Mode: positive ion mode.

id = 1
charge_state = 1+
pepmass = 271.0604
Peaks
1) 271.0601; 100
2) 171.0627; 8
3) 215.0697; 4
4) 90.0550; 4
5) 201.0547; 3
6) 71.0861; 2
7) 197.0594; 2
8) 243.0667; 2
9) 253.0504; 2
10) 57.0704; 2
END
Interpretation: Ion formula C15H11O5+; adduct and structure open. Retention time: 502 s. Energy setting: 30.

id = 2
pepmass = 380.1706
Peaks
1) 235.0961; 100 C13H15O4+ (loss of C6H11NO3)
2) 89.0597; 93 C4H9O2+
3) 175.0757; 73 C11H11O2+
4) 149.0599; 56 C9H9O2+
5) 133.0860; 42
6) 340.7114; 26
7) 177.1123; 18 C8H17O4+
8) 73.0290; 16 C3H5O2+
9) 362.7239; 15
10) 90.0630; 15
11) 80.0546; 15
12) 209.0808; 14 C11H13O4+ (loss of C8H13NO3)
13) 327.1238; 14 C19H19O5+ (loss of 2 H2O + NH3)
14) 131.0491; 13 C9H7O+
15) 221.1377; 12 C10H21O5+ (loss of C9H5NO2)
16) 199.1234; 10
17) 70.0655; 9 C4H8N+
18) 58.0419; 9
19) 292.7210; 8
END
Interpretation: Tentative composition C19H26NO7+. The spectrum may be mixed. Retention time: 457 s. Energy setting: 30.

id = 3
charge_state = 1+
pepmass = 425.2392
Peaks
1) 170.1175; 100 C9H16NO2+
2) 407.2287; 67 C20H31N4O5+ (loss of H2O)
3) 124.1120; 41 C8H14N+
4) 425.2395; 32 C20H33N4O6+ (precursor)
5) 389.2188; 19 C20H29N4O4+ (loss of 2 H2O)
6) 116.0706; 15 C5H10NO2+
7) 256.1290; 14 C11H18N3O4+ (loss of C9H15NO2)
8) 70.0656; 12 C4H8N+
9) 196.0970; 9 C10H14NO3+
10) 126.1273; 9 C8H16N+
11) 195.1134; 8 C10H15N2O2+
12) 408.2323; 6
13) 142.1224; 5 C8H16NO+
14) 171.1210; 4
15) 84.0810; 3
16) 238.1182; 3
17) 83.0858; 3
18) 363.2398; 3
19) 264.1711; 2
20) 361.2249; 2
21) 97.1012; 2
22) 390.2196; 2
END
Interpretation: Tentative composition C20H33N4O6+. Retention time: 402 s. Energy setting: 30.

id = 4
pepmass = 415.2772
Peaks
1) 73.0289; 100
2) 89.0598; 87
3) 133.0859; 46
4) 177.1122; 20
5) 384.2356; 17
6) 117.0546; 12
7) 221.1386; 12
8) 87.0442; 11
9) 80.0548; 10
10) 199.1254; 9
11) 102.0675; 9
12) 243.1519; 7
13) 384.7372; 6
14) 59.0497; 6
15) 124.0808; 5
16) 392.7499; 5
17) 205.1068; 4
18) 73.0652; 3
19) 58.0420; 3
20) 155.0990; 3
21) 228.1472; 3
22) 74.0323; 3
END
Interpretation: Low-mass fragments fit 117.0546 C5H9O3+, 89.0598 C4H9O2+, 87.0442 C4H7O2+, 73.0289 C3H5O2+, 59.0497 C3H7O+. Commonly read as 89.0598 (polyethylene glycol unit), though other structures fit. The spectrum may be mixed. Retention time: 529 s. Energy setting: 30.

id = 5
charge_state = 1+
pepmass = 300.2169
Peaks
1) 58.0657; 100 C3H8N+
2) 300.2172; 43 C16H30NO4+ (precursor)
3) 67.9995; 11
4) 180.1021; 3
5) 238.2093; 2
END
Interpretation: Tentative composition C16H30NO4+. Retention time: 506 s. Energy setting: 30.

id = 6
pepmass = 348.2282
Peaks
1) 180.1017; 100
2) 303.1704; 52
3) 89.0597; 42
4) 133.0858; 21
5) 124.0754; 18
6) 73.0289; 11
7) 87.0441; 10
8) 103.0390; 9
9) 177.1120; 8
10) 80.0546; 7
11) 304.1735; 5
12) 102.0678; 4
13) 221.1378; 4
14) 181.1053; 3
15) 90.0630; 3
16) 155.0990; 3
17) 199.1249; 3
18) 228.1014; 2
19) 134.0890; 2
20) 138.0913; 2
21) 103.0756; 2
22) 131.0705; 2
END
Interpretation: Precursor loses C2H7N to 303.1704. Low-mass fragments fit 103.0390 C4H7O3+, 89.0597 C4H9O2+, 87.0441 C4H7O2+, 73.0289 C3H5O2+. Commonly read as 89.0597 (polyethylene glycol unit), though other structures fit. Retention time: 463 s. Energy setting: 30.

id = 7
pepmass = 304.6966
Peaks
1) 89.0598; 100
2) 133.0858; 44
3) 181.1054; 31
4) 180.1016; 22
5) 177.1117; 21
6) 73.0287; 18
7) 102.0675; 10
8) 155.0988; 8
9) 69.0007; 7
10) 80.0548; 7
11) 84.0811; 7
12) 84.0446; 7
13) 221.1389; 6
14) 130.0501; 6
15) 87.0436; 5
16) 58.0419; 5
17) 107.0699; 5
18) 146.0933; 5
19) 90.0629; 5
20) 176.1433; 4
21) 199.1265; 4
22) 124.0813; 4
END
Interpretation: Low-mass fragments fit 89.0598 C4H9O2+, 87.0436 C4H7O2+, 84.0811 C5H10N+, 84.0446 C4H6NO+, 73.0287 C3H5O2+. Commonly read as 89.0598 (polyethylene glycol unit), though other structures fit. Retention time: 427 s. Energy setting: 30.

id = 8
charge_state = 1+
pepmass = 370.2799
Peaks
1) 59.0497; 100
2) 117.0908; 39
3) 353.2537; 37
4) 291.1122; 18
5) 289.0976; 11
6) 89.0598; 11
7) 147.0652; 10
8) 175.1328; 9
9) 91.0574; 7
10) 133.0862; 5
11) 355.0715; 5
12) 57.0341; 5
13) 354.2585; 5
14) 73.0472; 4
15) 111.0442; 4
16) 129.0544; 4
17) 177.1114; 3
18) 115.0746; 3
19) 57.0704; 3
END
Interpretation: Precursor loses NH3 to 353.2537. Low-mass fragments fit 147.0652 C6H11O4+, 117.0908 C6H13O2+, 89.0598 C4H9O2+, 59.0497 C3H7O+. Retention time: 545 s. Energy setting: 30.

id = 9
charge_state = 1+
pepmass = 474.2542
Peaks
1) 73.0289; 100 C3H5O2+
2) 103.0389; 40 C4H7O3+
3) 117.0546; 35 C5H9O3+
4) 474.2536; 32 C19H40NO12+ (precursor)
5) 439.2178; 21 C19H35O11+ (loss of H2O + NH3)
6) 89.0597; 20 C4H9O2+
7) 133.0859; 17
8) 59.0497; 12 C3H7O+
9) 87.0443; 10 C4H7O2+
10) 69.0677; 9
11) 86.0965; 8
12) 429.2321; 8 C18H37O11+ (loss of CH3NO)
13) 70.0656; 7
14) 175.0600; 7 C7H11O5+
15) 84.0809; 6
16) 205.1057; 5
17) 147.0647; 5 C6H11O4+
18) 69.0646; 4
19) 161.0816; 4 C7H13O4+
20) 263.0096; 4
21) 250.2429; 4
22) 177.1115; 4
END
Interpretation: Likely formula C19H36O12 ([M+NH4]+, ion C19H40NO12+). Class: Carboxylic acids and derivatives. Retention time: 432 s. Energy setting: 30.
Chance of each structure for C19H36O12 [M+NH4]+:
0.16 O=COCCOCCOCCOCCOCCOCCOCCOCCOCC(=O)O (in silico)
0.84 other

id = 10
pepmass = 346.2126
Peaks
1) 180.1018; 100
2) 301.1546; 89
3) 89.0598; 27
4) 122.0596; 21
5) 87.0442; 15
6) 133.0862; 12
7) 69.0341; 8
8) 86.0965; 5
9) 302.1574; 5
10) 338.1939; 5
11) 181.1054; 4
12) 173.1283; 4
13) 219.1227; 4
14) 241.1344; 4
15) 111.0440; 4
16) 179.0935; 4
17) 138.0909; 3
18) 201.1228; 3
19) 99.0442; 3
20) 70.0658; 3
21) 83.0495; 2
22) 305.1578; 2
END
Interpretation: Precursor loses C2H7N to 301.1546. Low-mass fragments fit 89.0598 C4H9O2+, 87.0442 C4H7O2+, 86.0965 C5H12N+, 69.0341 C4H5O+. Commonly read as 89.0598 (polyethylene glycol unit), though other structures fit. Retention time: 440 s. Energy setting: 30.

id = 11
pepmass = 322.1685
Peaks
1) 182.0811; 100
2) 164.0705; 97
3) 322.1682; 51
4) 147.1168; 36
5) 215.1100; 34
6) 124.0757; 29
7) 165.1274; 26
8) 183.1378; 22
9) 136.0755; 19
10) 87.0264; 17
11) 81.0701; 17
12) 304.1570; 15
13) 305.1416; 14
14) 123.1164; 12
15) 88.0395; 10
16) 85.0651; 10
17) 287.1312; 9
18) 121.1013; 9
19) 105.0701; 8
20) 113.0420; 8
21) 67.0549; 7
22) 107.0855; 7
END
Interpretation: Precursor loses NH3 to 305.1416, H2O to 304.1570. Tentative formulas, best first: C14H28NO5S+ (score 0.90, explains 89%). Top candidate: [M+H]+ of C14H27NO5S. Under C14H28NO5S+: peaks explained: 305.1416 C14H25O5S+, 304.1570 C14H26NO4S+, 287.1312 C14H23O4S+, 215.1100 C11H19O2S+, 183.1378 C11H19O2+, 165.1274 C11H17O+, 164.0705 C9H10NO2+, 147.1168 C11H15+, 136.0755 C8H10NO+, 124.0757 C7H10NO+, 123.1164 C9H15+, 121.1013 C9H13+, 113.0420 C6H9S+, 107.0855 C8H11+, 105.0701 C8H9+, 88.0395 C3H6NO2+, 87.0264 C4H7S+, 85.0651 C5H9O+, 81.0701 C6H9+, 67.0549 C5H7+. Retention time: 416 s. Energy setting: 30.

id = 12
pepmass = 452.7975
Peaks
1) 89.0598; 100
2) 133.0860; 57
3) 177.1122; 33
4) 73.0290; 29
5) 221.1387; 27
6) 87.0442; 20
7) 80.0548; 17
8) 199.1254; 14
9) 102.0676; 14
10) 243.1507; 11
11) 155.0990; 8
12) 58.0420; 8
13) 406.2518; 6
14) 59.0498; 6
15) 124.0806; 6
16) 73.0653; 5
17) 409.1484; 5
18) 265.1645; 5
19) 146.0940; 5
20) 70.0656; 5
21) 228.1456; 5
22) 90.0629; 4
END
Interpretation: Low-mass fragments fit 89.0598 C4H9O2+, 87.0442 C4H7O2+, 73.0653 C4H9O+, 73.0290 C3H5O2+, 59.0498 C3H7O+. Commonly read as 89.0598 (polyethylene glycol unit), though other structures fit. The spectrum may be mixed. Retention time: 519 s. Energy setting: 30.

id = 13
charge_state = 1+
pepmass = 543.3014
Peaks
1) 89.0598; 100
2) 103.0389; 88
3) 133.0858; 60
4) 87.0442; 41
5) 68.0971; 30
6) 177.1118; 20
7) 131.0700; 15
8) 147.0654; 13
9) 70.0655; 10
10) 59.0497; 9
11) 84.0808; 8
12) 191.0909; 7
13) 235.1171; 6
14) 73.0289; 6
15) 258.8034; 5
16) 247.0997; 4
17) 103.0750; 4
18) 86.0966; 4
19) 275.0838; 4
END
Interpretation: Low-mass fragments fit 103.0389 C4H7O3+, 89.0598 C4H9O2+, 87.0442 C4H7O2+, 84.0808 C5H10N+, 73.0289 C3H5O2+, 70.0655 C4H8N+, 59.0497 C3H7O+. Commonly read as 89.0598 (polyethylene glycol unit), though other structures fit. Tentative formulas, best first: C25H43N4O9+ (score 0.10, explains 90%). Retention time: 422 s. Energy setting: 30.

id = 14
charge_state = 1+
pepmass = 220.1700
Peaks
1) 220.1698; 100 C14H22NO+ (precursor)
2) 176.1436; 9 C12H18N+ (loss of C2H4O)
3) 118.0656; 1 C8H8N+ (loss of C6H14O)
4) 162.0915; 1 C10H12NO+ (loss of C4H10)
5) 205.1592; 1
6) 111.0808; 1 C7H11O+ (loss of C7H11N)
7) 202.9114; 1
8) 137.0958; 1 C9H13O+ (loss of C5H9N)
9) 193.1581; 1 C13H21O+ (loss of HCN)
END
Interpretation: Likely formula C14H21NO ([M+H]+, ion C14H22NO+). Retention time: 490 s. Energy setting: 30.

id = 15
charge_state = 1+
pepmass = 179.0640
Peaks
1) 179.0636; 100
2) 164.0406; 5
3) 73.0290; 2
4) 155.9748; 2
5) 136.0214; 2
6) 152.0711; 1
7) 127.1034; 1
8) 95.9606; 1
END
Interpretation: No confident match or formula. Retention time: 430 s. Energy setting: 30.

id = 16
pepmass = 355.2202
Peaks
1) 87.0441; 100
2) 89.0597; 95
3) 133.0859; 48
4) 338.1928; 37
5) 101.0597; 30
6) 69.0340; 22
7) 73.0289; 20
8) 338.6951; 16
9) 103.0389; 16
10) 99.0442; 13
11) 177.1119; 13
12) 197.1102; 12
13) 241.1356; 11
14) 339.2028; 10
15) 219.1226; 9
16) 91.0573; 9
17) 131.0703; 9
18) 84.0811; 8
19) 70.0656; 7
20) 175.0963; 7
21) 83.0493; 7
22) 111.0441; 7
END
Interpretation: Precursor loses NH3 to 338.1928. Low-mass fragments fit 131.0703 C6H11O3+, 111.0441 C6H7O2+, 103.0389 C4H7O3+, 101.0597 C5H9O2+, 99.0442 C5H7O2+, 89.0597 C4H9O2+, 87.0441 C4H7O2+, 84.0811 C5H10N+, 83.0493 C5H7O+, 73.0289 C3H5O2+, 70.0656 C4H8N+, 69.0340 C4H5O+. Commonly read as 89.0597 (polyethylene glycol unit), though other structures fit. Tentative formulas, best first: C16H32N2NaO5+ (score 0.22, explains 85%). Retention time: 440 s. Energy setting: 30.

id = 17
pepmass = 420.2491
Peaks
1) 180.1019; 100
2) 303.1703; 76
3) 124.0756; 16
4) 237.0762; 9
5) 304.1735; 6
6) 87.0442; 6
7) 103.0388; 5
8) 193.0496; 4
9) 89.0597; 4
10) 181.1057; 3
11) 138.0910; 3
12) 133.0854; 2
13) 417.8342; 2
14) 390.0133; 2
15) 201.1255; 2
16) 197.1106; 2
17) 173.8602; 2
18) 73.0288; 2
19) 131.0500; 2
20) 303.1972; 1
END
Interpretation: Low-mass fragments fit 124.0756 C7H10NO+, 87.0442 C4H7O2+. Tentative formulas, best first: C22H34N3O5+ (score 0.49, explains 80%). Retention time: 484 s. Energy setting: 30.

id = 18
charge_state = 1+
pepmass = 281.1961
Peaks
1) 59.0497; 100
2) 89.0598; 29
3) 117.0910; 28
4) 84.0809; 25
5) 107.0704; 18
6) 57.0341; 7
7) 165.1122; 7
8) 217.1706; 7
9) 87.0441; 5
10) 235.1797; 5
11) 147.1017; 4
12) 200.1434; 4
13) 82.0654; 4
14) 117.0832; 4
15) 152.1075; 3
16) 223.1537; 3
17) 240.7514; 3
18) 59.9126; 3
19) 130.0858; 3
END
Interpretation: Low-mass fragments fit 165.1122 C7H17O4+, 117.0910 C6H13O2+, 107.0704 C4H11O3+, 89.0598 C4H9O2+, 84.0809 C5H10N+, 59.0497 C3H7O+, 57.0341 C3H5O+. Commonly read as 89.0598 (polyethylene glycol unit), 84.0809 (lysine or pipecolate immonium), though other structures fit. Tentative formulas, best first: C14H25N4O2+ (score 0.12, explains 73%). Retention time: 411 s. Energy setting: 30.

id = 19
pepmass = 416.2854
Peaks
1) 89.0598; 100 C4H9O2+
2) 133.0859; 49
3) 117.0546; 43 C5H9O3+
4) 399.2638; 32
5) 59.0498; 28 C3H7O+
6) 341.2168; 17 C15H33O8+ (loss of C3H9NO)
7) 177.1120; 17 C8H17O4+
8) 87.0441; 13 C4H7O2+
9) 399.2200; 9
10) 283.1746; 7 C12H27O7+ (loss of C6H15NO2)
11) 103.0754; 5 C5H11O2+
12) 147.1020; 4
13) 161.0812; 4
14) 400.2636; 4
15) 131.0703; 3
16) 70.0656; 3
17) 107.0700; 3
18) 86.0969; 3
19) 323.2060; 3
20) 73.0294; 2
21) 103.0390; 2
22) 73.0654; 2
END
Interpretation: Likely formula C18H38O9 ([M+NH4]+, ion C18H42NO9+). Retention time: 422 s. Energy setting: 30.

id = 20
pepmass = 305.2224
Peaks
1) 305.2224; 100 C18H29N2O2+ (precursor)
2) 176.1434; 57 C12H18N+ (loss of C6H11NO2)
3) 84.0810; 46 C5H10N+
4) 260.2010; 20 C17H26NO+ (loss of CH3NO)
5) 130.0863; 12 C6H12NO2+ (loss of C12H17N)
6) 164.0701; 4 C9H10NO2+ (loss of C9H19N)
7) 177.1470; 2
8) 182.0811; 2
9) 136.0755; 2 C8H10NO+ (loss of C10H19NO)
10) 86.0965; 2
11) 89.0597; 2
12) 85.0649; 1
13) 70.0655; 1
14) 180.1021; 1
15) 85.0844; 1
16) 181.1058; 1
17) 182.1082; 1
18) 73.0649; 1
19) 178.1592; 1
20) 67.0550; 1
21) 73.0290; 1
22) 78.0484; 1
END
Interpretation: Tentative composition C18H29N2O2+. Retention time: 415 s. Energy setting: 30.

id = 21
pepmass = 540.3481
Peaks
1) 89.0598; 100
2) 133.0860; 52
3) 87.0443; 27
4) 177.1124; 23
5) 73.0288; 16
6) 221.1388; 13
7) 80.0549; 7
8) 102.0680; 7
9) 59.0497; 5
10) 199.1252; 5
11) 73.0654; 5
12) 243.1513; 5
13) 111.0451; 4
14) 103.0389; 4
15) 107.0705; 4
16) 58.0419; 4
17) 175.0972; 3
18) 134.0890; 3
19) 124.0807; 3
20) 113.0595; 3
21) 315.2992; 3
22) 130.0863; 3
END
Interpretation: Tentative formulas, best first: C26H55NO6PS+ (score 0.73, explains 90%); C24H50N3O10+ (score 0.27, explains 80%). Top candidate: [M+H]+ of C26H54NO6PS. Under C26H55NO6PS+: assigned ions: 87.0443 C4H7O2+, 73.0654 C4H9O+, 73.0288 C3H5O2+, 59.0497 C3H7O+. The spectrum may be mixed. Retention time: 549 s. Energy setting: 30.

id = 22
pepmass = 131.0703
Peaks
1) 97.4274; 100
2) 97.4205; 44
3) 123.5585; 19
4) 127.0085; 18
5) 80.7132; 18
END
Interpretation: Tentative composition C6H11O3+. A better scan would help confirm this. Some main peaks are unassigned, so the spectrum may be mixed. Retention time: 495 s. Energy setting: 30.

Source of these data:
Mass spectrometer: Thermo Scientific Q Exactive Plus
Repository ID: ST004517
